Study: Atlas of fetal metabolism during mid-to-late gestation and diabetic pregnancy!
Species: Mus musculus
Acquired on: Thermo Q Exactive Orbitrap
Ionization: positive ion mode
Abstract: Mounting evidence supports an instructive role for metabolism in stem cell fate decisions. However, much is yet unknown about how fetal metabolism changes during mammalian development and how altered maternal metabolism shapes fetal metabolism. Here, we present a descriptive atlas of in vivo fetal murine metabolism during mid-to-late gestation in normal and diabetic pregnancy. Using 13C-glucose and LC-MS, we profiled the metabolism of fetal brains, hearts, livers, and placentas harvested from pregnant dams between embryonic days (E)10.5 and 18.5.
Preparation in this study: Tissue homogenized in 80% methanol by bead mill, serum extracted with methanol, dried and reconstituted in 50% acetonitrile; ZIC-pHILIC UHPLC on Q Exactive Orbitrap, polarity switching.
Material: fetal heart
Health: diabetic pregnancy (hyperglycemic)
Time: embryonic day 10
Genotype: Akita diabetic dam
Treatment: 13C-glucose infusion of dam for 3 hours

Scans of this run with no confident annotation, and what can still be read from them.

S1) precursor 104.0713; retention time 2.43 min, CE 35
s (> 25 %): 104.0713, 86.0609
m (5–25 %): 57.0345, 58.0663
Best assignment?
Tentatively 3-aminoisobutanoic acid, CC(CN)C(=O)O or a related isomer (C4H9NO2, [M+H]+).
Structure candidates for C4H9NO2 [M+H]+, most likely first: 3-aminoisobutanoic acid, CC(CN)C(=O)O, p=0.40; none of these, p=0.60
Assigned peaks: 57.0345 C3H5O+ (CH5NO lost); 58.0663 C3H8N+ (CH2O2 lost); 86.0609 C4H8NO+ (H2O lost); 104.0713 C4H10NO2+ (precursor)

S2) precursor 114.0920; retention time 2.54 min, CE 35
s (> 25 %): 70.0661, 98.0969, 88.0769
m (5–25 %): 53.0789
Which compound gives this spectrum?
Best ion formula, uncertain: C6H12NO+.
Structure candidates for C6H13NO2 [M+H-H2O]+, most likely first: 4-(2-Hydroxyethyl)morpholine, OCCN1CCOCC1, p=0.18; none of these, p=0.82
Assigned peaks: 70.0661 C4H8N+ (C2H4O lost); 88.0769 C4H10NO+ (C2H2 lost)

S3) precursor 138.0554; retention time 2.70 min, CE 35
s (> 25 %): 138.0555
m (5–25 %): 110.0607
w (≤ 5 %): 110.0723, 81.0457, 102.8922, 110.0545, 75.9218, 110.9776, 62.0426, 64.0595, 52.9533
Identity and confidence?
Best ion formula, uncertain: C7H8NO2+.

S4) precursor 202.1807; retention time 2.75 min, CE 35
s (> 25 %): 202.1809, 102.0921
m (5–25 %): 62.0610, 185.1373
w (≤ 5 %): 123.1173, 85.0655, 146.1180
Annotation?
[M+H]+ of C11H23NO2, probably 4-Hydroxy-1-(2-hydroxyethyl)-2,2,6,6-tetramethylpiperidine, CC1(C)CC(O)CC(C)(C)N1CCO. Likely class: Piperidines.
Structure candidates for C11H23NO2 [M+H]+, most likely first: 4-Hydroxy-1-(2-hydroxyethyl)-2,2,6,6-tetramethylpiperidine, CC1(C)CC(O)CC(C)(C)N1CCO, p=0.77; 1-(2-hydroxyethyl)-2,2,5,6-tetramethylpiperidin-4-ol, CC1C(O)CC(C)(C)N(CCO)C1C, p=0.04; 1-(2-hydroxyethyl)-2,2,5,5-tetramethylpiperidin-4-ol, CC1(C)CN(CCO)C(C)(C)CC1O, p=0.04; none of these, p=0.15
Assigned peaks: 62.0610 C2H8NO+ (C9H16O lost); 85.0655 C5H9O+ (C6H15NO lost); 102.0921 C5H12NO+ (C6H12O lost); 123.1173 C9H15+ (C2H9NO2 lost); 146.1180 C7H16NO2+ (C4H8 lost); 202.1809 C11H24NO2+ (precursor)

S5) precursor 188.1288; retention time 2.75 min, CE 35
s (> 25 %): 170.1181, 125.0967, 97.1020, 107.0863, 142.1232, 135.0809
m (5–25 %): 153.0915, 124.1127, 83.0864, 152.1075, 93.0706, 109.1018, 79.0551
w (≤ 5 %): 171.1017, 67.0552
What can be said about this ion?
[M+H]+ of C9H17NO3; best candidate, uncertain: 9-amino-9-oxononanoic acid, NC(=O)CCCCCCCC(=O)O. Likely class: Fatty Acyls.
Structure candidates for C9H17NO3 [M+H]+, most likely first: 9-amino-9-oxononanoic acid, NC(=O)CCCCCCCC(=O)O, p=0.53; 8-amino-7-oxononanoic acid, CC(N)C(=O)CCCCCC(=O)O, p=0.07; 8-amino-2-methyl-8-oxooctanoic acid, CC(CCCCCC(N)=O)C(=O)O, p=0.05; none of these, p=0.35
Assigned peaks: 67.0552 C5H7+ (C4H11NO3 lost); 79.0551 C6H7+ (C3H11NO3 lost); 83.0864 C6H11+ (C3H7NO3 lost); 93.0706 C7H9+ (C2H9NO3 lost); 97.1020 C7H13+ (C2H5NO3 lost); 107.0863 C8H11+ (CH7NO3 lost); 109.1018 C8H13+ (CH5NO3 lost); 124.1127 C8H14N+ (CH2O2 + H2O lost); 125.0967 C8H13O+ (CH5NO2 lost); 135.0809 C9H11O+ (2 H2O + NH3 lost); 142.1232 C8H16NO+ (CH2O2 lost); 152.1075 C9H14NO+ (2 H2O lost); 153.0915 C9H13O2+ (H2O + NH3 lost); 170.1181 C9H16NO2+ (H2O lost); 171.1017 C9H15O3+ (NH3 lost)

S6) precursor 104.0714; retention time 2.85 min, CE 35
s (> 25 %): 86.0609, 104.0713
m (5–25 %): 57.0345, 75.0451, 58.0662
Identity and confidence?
Tentatively 3-aminoisobutanoic acid, CC(CN)C(=O)O or a related isomer (C4H9NO2, [M+H]+).
Structure candidates for C4H9NO2 [M+H]+, most likely first: 3-aminoisobutanoic acid, CC(CN)C(=O)O, p=0.40; none of these, p=0.60
Assigned peaks: 57.0345 C3H5O+ (CH5NO lost); 58.0662 C3H8N+ (CH2O2 lost); 75.0451 C3H7O2+ (CH3N lost); 86.0609 C4H8NO+ (H2O lost); 104.0713 C4H10NO2+ (precursor)

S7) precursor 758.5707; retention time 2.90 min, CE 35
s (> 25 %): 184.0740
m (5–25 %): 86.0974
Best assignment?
Probably PC 34:2, C42H80NO8P, as [M+H]+.
Assigned peaks: 86.0974 C5H12N+; 184.0740 C5H15NO4P+

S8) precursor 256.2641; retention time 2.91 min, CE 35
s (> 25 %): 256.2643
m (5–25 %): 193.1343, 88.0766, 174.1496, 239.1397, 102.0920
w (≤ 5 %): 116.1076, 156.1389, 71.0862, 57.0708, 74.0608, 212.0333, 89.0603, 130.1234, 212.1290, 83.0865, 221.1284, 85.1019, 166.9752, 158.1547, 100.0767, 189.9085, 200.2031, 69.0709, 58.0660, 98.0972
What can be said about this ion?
[M+H]+ of C16H33NO; probably Palmitamide, CCCCCCCCCCCCCCCC(N)=O or a near isomer. Likely class: Fatty Acyls.
Structure candidates for C16H33NO [M+H]+, most likely first: Palmitamide, CCCCCCCCCCCCCCCC(N)=O, p=0.88; none of these, p=0.12
Assigned peaks: 57.0708 C4H9+ (C12H25NO lost); 58.0660 C3H8N+ (C13H26O lost); 69.0709 C5H9+ (C11H25NO lost); 71.0862 C5H11+ (C11H23NO lost); 74.0608 C3H8NO+ (C13H26 lost); 83.0865 C6H11+ (C10H23NO lost); 85.1019 C6H13+ (C10H21NO lost); 88.0766 C4H10NO+ (C12H24 lost); 98.0972 C6H12N+ (C10H22O lost); 100.0767 C5H10NO+ (C11H24 lost); 102.0920 C5H12NO+ (C11H22 lost); 116.1076 C6H14NO+ (C10H20 lost); 130.1234 C7H16NO+ (C9H18 lost); 156.1389 C9H18NO+ (C7H16 lost); 158.1547 C9H20NO+ (C7H14 lost); 256.2643 C16H34NO+ (precursor)

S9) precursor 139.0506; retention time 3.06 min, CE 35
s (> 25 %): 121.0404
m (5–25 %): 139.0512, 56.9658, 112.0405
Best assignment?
[M+H]+ of C6H6N2O2, probably Urocanic acid, O=C(O)C=Cc1cnc[nH]1. Likely class: Azoles.
Structure candidates for C6H6N2O2 [M+H]+, most likely first: Urocanic acid, O=C(O)C=Cc1cnc[nH]1, p=0.84; none of these, p=0.16
Assigned peaks: 112.0405 C5H6NO2+ (HCN lost); 121.0404 C6H5N2O+ (H2O lost); 139.0512 C6H7N2O2+ (precursor)

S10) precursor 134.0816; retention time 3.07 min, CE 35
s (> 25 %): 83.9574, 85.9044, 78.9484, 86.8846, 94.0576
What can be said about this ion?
Best ion formula, uncertain: C5H12NO3+. Some main peaks are unassigned, so the spectrum may be mixed.

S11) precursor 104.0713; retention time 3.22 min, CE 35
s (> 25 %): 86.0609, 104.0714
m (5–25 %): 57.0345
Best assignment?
Tentatively 3-aminoisobutanoic acid, CC(CN)C(=O)O or a related isomer (C4H9NO2, [M+H]+).
Structure candidates for C4H9NO2 [M+H]+, most likely first: 3-aminoisobutanoic acid, CC(CN)C(=O)O, p=0.40; none of these, p=0.60
Assigned peaks: 57.0345 C3H5O+ (CH5NO lost); 86.0609 C4H8NO+ (H2O lost); 104.0714 C4H10NO2+ (precursor)

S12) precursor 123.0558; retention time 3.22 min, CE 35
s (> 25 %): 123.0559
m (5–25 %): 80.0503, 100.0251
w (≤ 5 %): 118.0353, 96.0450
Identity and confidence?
Best structure, with high confidence: Nicotinamide, NC(=O)c1cccnc1 (C6H6N2O, [M+H]+).

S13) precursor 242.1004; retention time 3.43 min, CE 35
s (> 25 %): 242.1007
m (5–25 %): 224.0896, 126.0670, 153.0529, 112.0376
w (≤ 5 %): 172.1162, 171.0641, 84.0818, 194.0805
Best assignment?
[M+Na]+ of C9H17NO5; best candidate, uncertain: pantothenic acid, CC(C)(CO)C(O)C(=O)NCCC(=O)O.
Structure candidates for C9H17NO5 [M+Na]+, most likely first: pantothenic acid, CC(C)(CO)C(O)C(=O)NCCC(=O)O, p=0.68; CC(C)(CO)C(O)C(=O)OCCC(N)=O, p=0.05; 3-[(2,4-dihydroxy-4-methylpentanoyl)amino]propanoic acid, CC(C)(O)CC(O)C(=O)NCCC(=O)O, p=0.04; none of these, p=0.23
Assigned peaks: 84.0818 C5H10N+ (C4H7NaO5 lost); 112.0376 C3H7NNaO2+ (C6H10O3 lost); 153.0529 C6H10NaO3+ (C3H7NO2 lost); 171.0641 C6H12NaO4+ (C3H5NO lost); 194.0805 C8H13NNaO3+ (CH4O2 lost); 224.0896 C9H15NNaO4+ (H2O lost); 242.1007 C9H17NNaO5+ (precursor)

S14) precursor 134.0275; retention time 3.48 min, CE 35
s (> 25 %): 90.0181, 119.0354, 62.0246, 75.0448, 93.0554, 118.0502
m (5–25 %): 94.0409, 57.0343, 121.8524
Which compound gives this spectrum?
Best ion formula, uncertain: C4H8NO2S+. A better scan would help confirm this. Some main peaks are unassigned, so the spectrum may be mixed.

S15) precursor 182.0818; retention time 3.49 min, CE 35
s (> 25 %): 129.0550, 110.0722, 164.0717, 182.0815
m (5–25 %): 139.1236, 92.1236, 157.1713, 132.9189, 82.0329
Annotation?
Best ion formula, uncertain: C9H12NO3+. The spectrum may be mixed.
Structure candidates for C9H11NO3 [M+H]+, most likely first: CC1=C(C=O)C(=O)N2CCCC12O, p=0.15; none of these, p=0.85
Assigned peaks: 129.0550 C6H9O3+ (C3H3N lost); 164.0717 C9H10NO2+ (H2O lost); 182.0815 C9H12NO3+ (precursor)

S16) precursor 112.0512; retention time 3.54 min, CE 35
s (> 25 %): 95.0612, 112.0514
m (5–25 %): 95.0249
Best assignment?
The ion is C4H6N3O+. A better scan would help confirm this. Some main peaks are unassigned, so the spectrum may be mixed.

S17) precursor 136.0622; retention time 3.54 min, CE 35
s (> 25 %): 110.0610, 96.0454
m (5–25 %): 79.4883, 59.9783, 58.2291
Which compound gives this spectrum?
Best ion formula, uncertain: C5H6N5+. Some main peaks are unassigned, so the spectrum may be mixed.

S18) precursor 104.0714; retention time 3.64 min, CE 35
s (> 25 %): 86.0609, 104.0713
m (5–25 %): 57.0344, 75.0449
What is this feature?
Tentatively 3-aminoisobutanoic acid, CC(CN)C(=O)O or a related isomer (C4H9NO2, [M+H]+).
Structure candidates for C4H9NO2 [M+H]+, most likely first: 3-aminoisobutanoic acid, CC(CN)C(=O)O, p=0.40; none of these, p=0.60
Assigned peaks: 57.0344 C3H5O+ (CH5NO lost); 75.0449 C3H7O2+ (CH3N lost); 86.0609 C4H8NO+ (H2O lost); 104.0713 C4H10NO2+ (precursor)

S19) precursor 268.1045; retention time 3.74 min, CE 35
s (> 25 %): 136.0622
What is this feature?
Likely formula C10H13N5O4 ([M+H]+, ion C10H14N5O4+).
Structure candidates for C10H13N5O4 [M+H]+, most likely first: Adenosine, Nc1ncnc2c1ncn2C1OC(CO)C(O)C1O, p=0.27; 2-(hydroxymethyl)-5-(2-imino-1H-purin-9-yl)oxolane-3,4-diol, N=c1nc2c(c[nH]1)ncn2C1OC(CO)C(O)C1O, p=0.05; none of these, p=0.68
Assigned peaks: 136.0622 C5H6N5+ (C5H8O4 lost)
